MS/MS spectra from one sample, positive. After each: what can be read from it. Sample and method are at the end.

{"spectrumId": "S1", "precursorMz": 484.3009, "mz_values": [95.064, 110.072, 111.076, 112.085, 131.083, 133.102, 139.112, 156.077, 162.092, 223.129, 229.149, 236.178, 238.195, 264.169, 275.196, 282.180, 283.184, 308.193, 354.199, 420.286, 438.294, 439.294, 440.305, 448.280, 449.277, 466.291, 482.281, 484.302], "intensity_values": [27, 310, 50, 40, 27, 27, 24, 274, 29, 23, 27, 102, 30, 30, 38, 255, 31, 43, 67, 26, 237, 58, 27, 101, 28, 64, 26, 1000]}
Losses from the precursor: H2O to 466.291, 2 H2O to 448.280, CH2O2 to 438.294. No formula scored well. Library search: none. Retention 3.5 min.

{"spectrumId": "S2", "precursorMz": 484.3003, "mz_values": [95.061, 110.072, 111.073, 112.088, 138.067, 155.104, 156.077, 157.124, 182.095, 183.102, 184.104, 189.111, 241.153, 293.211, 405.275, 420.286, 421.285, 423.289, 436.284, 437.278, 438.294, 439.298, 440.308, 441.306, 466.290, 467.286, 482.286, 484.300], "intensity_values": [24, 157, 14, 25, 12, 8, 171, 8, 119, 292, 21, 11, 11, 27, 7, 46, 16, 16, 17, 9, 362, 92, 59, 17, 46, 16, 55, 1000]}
Losses from the precursor: H2O to 466.290, CO2 to 440.308, CH2O2 to 438.294, CH2O2 + H2O to 420.286. Candidate ion formulas, none certain: C24H42N3O7+ (89% of fragment height). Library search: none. Retention 3.8 min.

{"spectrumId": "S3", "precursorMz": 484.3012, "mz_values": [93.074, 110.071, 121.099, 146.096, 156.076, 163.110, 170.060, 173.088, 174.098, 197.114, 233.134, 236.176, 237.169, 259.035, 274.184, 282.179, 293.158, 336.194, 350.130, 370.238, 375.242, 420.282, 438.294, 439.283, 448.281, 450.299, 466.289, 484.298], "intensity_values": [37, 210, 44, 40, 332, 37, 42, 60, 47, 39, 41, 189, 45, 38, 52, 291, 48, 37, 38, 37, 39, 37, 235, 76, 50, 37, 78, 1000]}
Losses from the precursor: H2O to 466.289, 2 H2O to 448.281, CH3NO to 439.283, CH2O2 to 438.294. No formula scored well. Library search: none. Retention 3.4 min.

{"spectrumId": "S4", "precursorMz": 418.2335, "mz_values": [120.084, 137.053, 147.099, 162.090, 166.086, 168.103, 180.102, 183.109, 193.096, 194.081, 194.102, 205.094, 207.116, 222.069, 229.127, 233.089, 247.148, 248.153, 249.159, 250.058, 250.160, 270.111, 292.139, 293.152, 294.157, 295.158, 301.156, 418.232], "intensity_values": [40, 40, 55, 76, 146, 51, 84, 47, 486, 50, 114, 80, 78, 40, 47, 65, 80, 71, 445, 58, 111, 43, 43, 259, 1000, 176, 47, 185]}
Candidate ion formulas, none certain: C20H37NO6P+ (94% of fragment height); C22H32N3O5+ (97% of fragment height). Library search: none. Retention 3.6 min.

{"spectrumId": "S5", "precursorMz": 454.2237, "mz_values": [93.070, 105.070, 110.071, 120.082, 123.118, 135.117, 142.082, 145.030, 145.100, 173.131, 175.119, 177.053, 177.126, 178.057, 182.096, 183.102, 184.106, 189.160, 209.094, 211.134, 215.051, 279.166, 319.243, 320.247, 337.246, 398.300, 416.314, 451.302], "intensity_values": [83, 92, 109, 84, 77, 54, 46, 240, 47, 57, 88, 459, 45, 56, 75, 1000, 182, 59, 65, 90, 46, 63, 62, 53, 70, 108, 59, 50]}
Fragments with one fitting formula: 123.118 C9H15+, 93.070 C7H9+. No formula scored well. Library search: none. Retention 4.3 min.

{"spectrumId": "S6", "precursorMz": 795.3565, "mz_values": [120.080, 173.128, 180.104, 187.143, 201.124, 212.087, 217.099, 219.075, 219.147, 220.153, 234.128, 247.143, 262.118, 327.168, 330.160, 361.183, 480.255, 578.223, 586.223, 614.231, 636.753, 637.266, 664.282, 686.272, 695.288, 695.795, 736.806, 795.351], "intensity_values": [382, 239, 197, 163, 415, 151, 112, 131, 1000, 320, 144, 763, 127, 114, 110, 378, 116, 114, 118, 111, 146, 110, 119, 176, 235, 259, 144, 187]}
No formula scored well. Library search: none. Retention 3.6 min.

{"spectrumId": "S7", "precursorMz": 459.3421, "mz_values": [84.083, 104.055, 107.084, 125.095, 129.103, 130.086, 131.093, 133.033, 135.118, 147.112, 150.058, 161.132, 175.106, 182.098, 183.101, 184.104, 211.135, 238.179, 275.200, 277.219, 283.201, 293.210, 301.211, 311.220, 323.233, 341.243, 423.324, 441.331], "intensity_values": [163, 382, 76, 134, 765, 565, 87, 825, 104, 628, 1000, 89, 109, 130, 934, 82, 77, 96, 96, 117, 169, 152, 793, 79, 161, 247, 345, 222], "label": ["", "", "C8H11+", "C8H13O+", "C6H13N2O+", "C6H12NO2+", "", "", "C10H15+", "C6H15N2O2+", "", "C12H17+", "C7H15N2O3+", "", "C10H15O3+", "", "", "C14H24NO2+", "", "", "C15H27N2O3+", "", "C15H29N2O4+", "", "", "", "C24H43N2O4+ loss of 2 H2O", "C24H45N2O5+ loss of H2O"]}
Ion C24H47N2O6+, likely [M+H]+ of C24H46N2O6; structure open. Retention 3.9 min.

{"spectrumId": "S8", "precursorMz": 462.2875, "mz_values": [84.083, 97.102, 102.056, 104.054, 119.084, 125.097, 129.102, 130.086, 131.090, 133.032, 147.112, 150.058, 163.112, 183.102, 184.104, 189.111, 197.118, 229.099, 239.079, 277.217, 283.196, 301.211, 302.213, 323.236, 341.243, 342.246, 423.320, 441.333], "intensity_values": [166, 89, 77, 506, 66, 89, 331, 385, 60, 1000, 304, 952, 62, 706, 109, 102, 88, 67, 55, 56, 92, 375, 130, 109, 178, 60, 230, 107], "label": ["", "C7H13+", "C4H8NO2+", "C4H10NS+", "C9H11+", "C8H13O+", "", "C6H12NO2+", "", "C5H9O2S+", "", "C5H12NO2S+", "C11H15O+", "C10H15O3+", "", "C9H17O4+", "C11H17O3+", "", "", "", "", "", "", "C20H35OS+", "", "", "", ""]}
Best ion formula, uncertain: C23H44NO6S+. This scan alone may not settle the call. Retention 3.8 min.

{"spectrumId": "S9", "precursorMz": 582.2382, "mz_values": [84.085, 120.081, 136.071, 156.073, 159.090, 173.128, 195.104, 196.111, 197.117, 198.121, 206.119, 207.112, 210.127, 211.133, 212.137, 213.138, 298.148, 303.134, 341.126, 401.209, 456.277, 457.281, 562.211], "intensity_values": [11, 26, 10, 11, 15, 10, 16, 25, 238, 29, 11, 10, 123, 1000, 93, 13, 11, 14, 12, 14, 38, 11, 10], "label": ["", "", "", "", "", "", "", "", "", "", "", "", "", "C12H19O3+", "", "", "", "", "", "", "", "", ""]}
Best ion formula, uncertain: C27H37N5NaO6S+. This ion alone may not settle the call. Retention 3.5 min.

{"spectrumId": "S10", "precursorMz": 311.0801, "mz_values": [92.050, 108.045, 109.048, 110.062, 127.049, 139.036, 140.049, 141.053, 154.061, 155.069, 156.011, 156.076, 157.013, 157.048, 157.079, 173.058, 174.061, 196.109, 197.116, 211.136, 218.023, 229.074, 230.079, 231.084, 236.033, 245.102, 246.107, 311.081], "intensity_values": [125, 401, 15, 39, 58, 21, 14, 80, 163, 51, 272, 1000, 20, 38, 62, 146, 18, 12, 22, 26, 109, 15, 64, 14, 17, 134, 17, 139], "label": ["C6H6N+ from *c1ccc(N)cc1", "C6H6NO+", "", "", "C5H7N2O2+", "", "", "", "C6H8N3O2+ from *Nc1cc(OC)nc(OC)n1", "", "C6H6NO2S+ from *S(=O)(=O)c1ccc(N)cc1", "C6H10N3O2+ from *Nc1cc(OC)nc(OC)n1", "", "", "", "", "", "", "", "", "C6H8N3O4S+ from *S(=O)(=O)Nc1cc(OC)nc(OC)n1", "", "", "", "", "C12H13N4O2+ loss of H2O2S", "", "C12H15N4O4S+ precursor"]}
[M+H]+ of C12H14N4O4S, probably Sulfadimethoxine, COc1cc(NS(=O)(=O)c2ccc(N)cc2)nc(OC)n1. Likely class: Benzene and substituted derivatives. Retention 3.8 min.
Ranked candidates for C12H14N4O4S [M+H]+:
Sulfadimethoxine, COc1cc(NS(=O)(=O)c2ccc(N)cc2)nc(OC)n1 0.78
sulphamoprine, COc1cc(OC)nc(NS(=O)(=O)c2ccc(N)cc2)n1 0.09
Sulfadoxine, COc1ncnc(NS(=O)(=O)c2ccc(N)cc2)c1OC 0.05
not listed 0.08

{"spectrumId": "S11", "precursorMz": 516.2593, "mz_values": [183.102, 196.112, 197.119, 198.121, 210.127, 211.097, 211.133, 212.101, 212.137, 213.138, 516.261], "intensity_values": [13, 27, 143, 20, 96, 107, 1000, 18, 164, 12, 17], "label": ["", "", "", "", "C15H16N+", "C11H15O4+", "C12H19O3+", "", "", "", "C28H38NO8+ precursor"]}
Best ion formula, uncertain: C28H38NO8+. This scan alone may not settle the call. Retention 4.3 min.

{"spectrumId": "S12", "precursorMz": 462.2876, "mz_values": [95.087, 97.100, 102.055, 104.054, 109.104, 110.070, 125.097, 133.031, 133.064, 135.027, 136.081, 150.057, 151.067, 151.113, 156.073, 161.129, 162.098, 166.121, 167.109, 183.102, 183.147, 184.104, 185.123, 189.113, 197.118, 199.110, 277.215, 293.212], "intensity_values": [93, 98, 81, 399, 52, 68, 164, 802, 66, 98, 50, 907, 69, 152, 50, 52, 54, 50, 57, 1000, 55, 125, 66, 78, 459, 55, 60, 70], "label": ["C7H11+", "C7H13+", "C4H8NO2+", "C4H10NS+", "", "", "C8H13O+", "C5H9O2S+", "C9H9O+", "C8H7S+", "", "C5H12NO2S+", "", "C10H15O+", "", "", "", "C10H16NO+", "", "C10H15O3+", "", "", "", "C9H17O4+", "C11H17O3+", "C14H15O+", "C18H29O2+", ""]}
Best ion formula, uncertain: C23H44NO6S+. This scan alone may not settle the call. Retention 3.8 min.

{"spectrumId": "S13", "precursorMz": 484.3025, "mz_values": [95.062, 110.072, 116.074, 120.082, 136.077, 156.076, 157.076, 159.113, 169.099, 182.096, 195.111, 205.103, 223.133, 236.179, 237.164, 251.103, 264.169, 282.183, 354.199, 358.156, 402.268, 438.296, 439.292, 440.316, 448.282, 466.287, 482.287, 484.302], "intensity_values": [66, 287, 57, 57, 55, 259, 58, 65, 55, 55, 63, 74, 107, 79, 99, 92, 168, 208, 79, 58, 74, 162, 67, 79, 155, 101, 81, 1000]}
Losses from the precursor: 2 H2O to 448.282, CO2 to 440.316, CH2O2 to 438.296. Candidate ion formulas, none certain: C24H42N3O7+ (92% of fragment height). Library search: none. Retention 3.4 min.

{"spectrumId": "S14", "precursorMz": 484.3006, "mz_values": [95.061, 110.072, 111.075, 112.087, 120.081, 125.096, 139.111, 155.109, 156.077, 157.077, 157.120, 182.095, 183.103, 193.124, 211.131, 293.209, 411.290, 420.288, 421.281, 423.282, 436.281, 438.295, 439.296, 440.308, 441.315, 466.290, 482.285, 484.300], "intensity_values": [17, 210, 16, 19, 11, 18, 23, 9, 246, 31, 12, 23, 70, 21, 14, 15, 11, 26, 14, 17, 31, 331, 104, 68, 21, 57, 49, 1000], "label": ["C5H7N2+", "C5H8N3+", "", "C5H10N3+", "", "C8H13O+", "C9H15O+", "", "C6H10N3O2+", "C10H9N2+", "", "C13H12N+", "C10H15O3+", "C12H17O2+", "", "", "", "C23H38N3O4+ loss of CH2O2 + H2O", "", "C23H39N2O5+ loss of CH3NO2", "C23H38N3O5+ loss of CH4O2", "C23H40N3O5+ loss of CH2O2", "", "C23H42N3O5+ loss of CO2", "", "C24H40N3O6+ loss of H2O", "", "C24H42N3O7+ precursor"]}
Best ion formula, uncertain: C24H42N3O7+. Likely class: Carboxylic acids and derivatives. Retention 3.8 min.

{"spectrumId": "S15", "precursorMz": 319.1649, "mz_values": [94.069, 103.056, 108.090, 122.059, 134.060, 136.084, 146.060, 147.114, 148.076, 159.117, 162.054, 166.087, 180.042, 180.136, 182.098, 183.100, 184.107, 193.087, 194.086, 196.113, 197.119, 198.119, 204.080, 205.072, 211.135, 228.137, 253.201, 267.215], "intensity_values": [71, 75, 55, 52, 61, 67, 73, 59, 142, 88, 63, 89, 87, 67, 121, 220, 66, 64, 55, 157, 1000, 194, 70, 65, 115, 179, 67, 55], "label": ["", "C8H7+", "", "C7H8NO+", "C8H8NO+", "", "C9H8NO+", "C6H15N2O2+", "C9H10NO+", "C12H15+", "C9H8NO2+", "C9H12NO2+", "", "", "C13H12N+", "C10H15O3+", "", "C11H13O3+", "", "C14H14N+", "", "", "C15H10N+", "", "", "C15H18NO+ loss of C2H5NO3", "", ""]}
Ion C17H23N2O4+, likely [M+H]+ of C17H22N2O4; structure open. This scan alone may not settle the call. Retention 3.8 min.

{"spectrumId": "S16", "precursorMz": 463.1838, "mz_values": [110.072, 120.081, 145.102, 156.077, 183.104, 193.098, 197.118, 205.098, 207.111, 209.129, 210.142, 213.162, 215.142, 233.090, 236.122, 251.102, 251.175, 277.218, 297.160, 317.164, 323.142, 341.147, 342.159, 343.163, 410.195, 448.162, 461.253, 463.185], "intensity_values": [168, 95, 105, 170, 236, 311, 169, 282, 275, 111, 110, 110, 104, 217, 115, 105, 95, 124, 306, 102, 154, 253, 600, 152, 121, 120, 119, 1000], "label": ["", "C8H10N+", "C11H13+", "C9H11NNa+", "", "", "C11H17O3+", "", "", "", "", "", "", "", "", "", "", "", "", "", "", "", "", "", "C24H28NO5+ loss of NNaO", "", "", "C24H28N2NaO6+ precursor"]}
[M+Na]+ of C24H28N2O6; a weak lead is Diferuloyl putrescine, COc1cc(C=CC(=O)NCCCCNC(=O)C=Cc2ccc(O)c(OC)c2)ccc1O or something close to it. This ion alone may not settle the call. Retention 4.0 min.

{"spectrumId": "S17", "precursorMz": 424.2806, "mz_values": [107.084, 110.071, 110.096, 117.073, 156.077, 162.094, 181.124, 182.099, 199.152, 211.148, 219.137, 225.122, 225.164, 237.157, 239.178, 243.134, 253.196, 254.198, 255.214, 269.190, 271.207, 293.224, 351.237, 353.248, 378.274, 379.274, 422.212, 424.280], "intensity_values": [41, 391, 34, 37, 470, 34, 32, 39, 38, 35, 33, 33, 33, 33, 42, 32, 152, 49, 42, 42, 72, 36, 44, 55, 480, 104, 62, 1000], "label": ["C8H11+", "C5H8N3+", "C7H12N+", "", "C6H10N3O2+", "", "C11H17O2+", "", "", "C16H19+", "C14H19O2+", "C11H17N2O3+", "C17H21+", "", "", "C11H19N2O4+", "C19H25+", "", "", "C19H25O+", "C19H27O+", "C17H29N2O2+", "", "", "C21H36N3O3+ loss of CH2O2", "", "", "C22H38N3O5+ precursor"]}
Best ion formula, uncertain: C22H38N3O5+. Likely class: Carboxylic acids and derivatives. Retention 4.0 min.
Ranked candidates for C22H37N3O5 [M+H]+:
O=C(O)CCCCCCCCCCCCCCC(=O)NC(Cc1cnc[nH]1)C(=O)O (in silico) 0.12
not listed 0.88

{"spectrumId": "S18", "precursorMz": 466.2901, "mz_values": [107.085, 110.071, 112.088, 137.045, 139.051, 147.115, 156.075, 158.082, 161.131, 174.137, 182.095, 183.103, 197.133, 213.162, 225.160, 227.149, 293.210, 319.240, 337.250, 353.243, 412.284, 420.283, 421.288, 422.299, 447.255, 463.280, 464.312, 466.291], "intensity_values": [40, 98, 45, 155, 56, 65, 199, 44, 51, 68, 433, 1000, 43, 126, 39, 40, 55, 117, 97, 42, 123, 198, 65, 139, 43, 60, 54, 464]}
Losses from the precursor: CO2 to 422.299, CH2O2 to 420.283. Candidate ion formulas, none certain: C24H40N3O6+ (93% of fragment height). Top candidate: [M+H]+ of C24H39N3O6. Assuming C24H40N3O6+: assigned ions: 422.299 C23H40N3O4+, 420.283 C23H38N3O4+, 412.284 C21H38N3O5+, 353.243 C19H33N2O4+, 337.250 C19H33N2O3+, 319.240 C19H31N2O2+, 293.210 C18H29O3+, 197.133 C15H17+, 183.103 C10H15O3+, 182.095 C13H12N+, 161.131 C12H17+, 156.075 C6H10N3O2+, 147.115 C11H15+, 139.051 C6H7N2O2+, 137.045 C4H9O5+, 110.071 C5H8N3+, 107.085 C8H11+. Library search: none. Retention 4.2 min.

{"spectrumId": "S19", "precursorMz": 552.2258, "mz_values": [179.095, 181.087, 182.094, 183.102, 196.111, 197.118, 198.121, 245.052, 262.053, 263.058, 264.061, 265.056, 274.148, 536.188, 550.245], "intensity_values": [10, 23, 11, 54, 64, 498, 75, 11, 107, 1000, 127, 17, 15, 11, 17], "label": ["", "", "", "C10H15O3+", "C14H14N+", "C11H17O3+", "", "", "", "C6H15O11+", "", "", "", "", ""]}
Best ion formula, uncertain: C23H38NO14+. This scan alone may not settle the call. Retention 4.1 min.

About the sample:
Sample origin: Mus musculus
MS platform: impact
Sample metadata: health: healthy; material: caecum tissue; method: C18 RP-UHPLC, Bruker Maxis Impact, positive ESI; extract: methanol-water (1:1)
Title: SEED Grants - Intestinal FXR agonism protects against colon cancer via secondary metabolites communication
Keywords: SEED Grants, Mouse, GNPS, Metabolomics
